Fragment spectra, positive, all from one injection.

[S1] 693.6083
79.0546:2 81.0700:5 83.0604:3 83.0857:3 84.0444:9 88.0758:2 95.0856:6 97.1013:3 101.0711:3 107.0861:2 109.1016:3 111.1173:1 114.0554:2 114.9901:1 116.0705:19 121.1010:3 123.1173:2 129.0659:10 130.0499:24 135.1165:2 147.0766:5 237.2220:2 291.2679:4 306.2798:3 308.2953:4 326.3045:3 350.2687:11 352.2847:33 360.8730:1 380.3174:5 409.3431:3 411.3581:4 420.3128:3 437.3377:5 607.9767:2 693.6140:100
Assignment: By mass alone: 147.0766 C5H11N2O3+, 135.1165 C10H15+, 130.0499 C5H8NO3+, 129.0659 C5H9N2O2+, 123.1173 C9H15+, 121.1010 C9H13+, 116.0705 C5H10NO2+, 114.0554 C5H8NO2+, 109.1016 C8H13+, 101.0711 C4H9N2O+, 97.1013 C7H13+, 95.0856 C7H11+, 88.0758 C4H10NO+, 84.0444 C4H6NO+, 83.0857 C6H11+, 83.0604 C4H7N2+, 81.0700 C6H9+. Commonly read as 84.0444 (glutamate or glutamine fragment), though other structures fit. Eluted at 11.9 min.

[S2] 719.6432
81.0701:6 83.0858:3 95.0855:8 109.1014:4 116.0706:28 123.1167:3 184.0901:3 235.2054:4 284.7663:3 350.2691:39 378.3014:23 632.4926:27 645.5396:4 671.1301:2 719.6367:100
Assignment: By mass alone: 123.1167 C9H15+, 116.0706 C5H10NO2+, 109.1014 C8H13+, 95.0855 C7H11+, 83.0858 C6H11+, 81.0701 C6H9+. Eluted at 12.3 min.

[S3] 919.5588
253.1705:8[C17H21N2+] 337.1941:5[C26H25+] 511.2320:9 515.2639:7 539.2286:8[C31H31N4O5+] 543.2629:5 553.2431:6[C32H33N4O5+] 567.2234:8[C32H31N4O6+] 571.2554:22[C32H35N4O6+] 581.2396:100[C33H33N4O6+] 585.8716:6 599.2494:70[C33H35N4O7+] 859.5353:33[C53H71N4O6+] 877.5405:15[C54H73N2O8+]
Assignment: Tentative composition C55H75N4O8+. Eluted at 12.1 min.

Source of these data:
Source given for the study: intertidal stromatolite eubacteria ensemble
Instrument: Q Exactive
Study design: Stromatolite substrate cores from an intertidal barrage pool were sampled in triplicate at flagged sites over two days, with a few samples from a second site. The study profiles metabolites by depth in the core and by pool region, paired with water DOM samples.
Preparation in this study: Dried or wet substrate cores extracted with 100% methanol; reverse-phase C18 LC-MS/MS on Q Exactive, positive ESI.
This injection: time: day 1; setting: Middle of pool; material: stromatolite substrate core; core depth: top; method: C18 reverse phase, positive ESI, Q Exactive; extract: methanol (100%)
Data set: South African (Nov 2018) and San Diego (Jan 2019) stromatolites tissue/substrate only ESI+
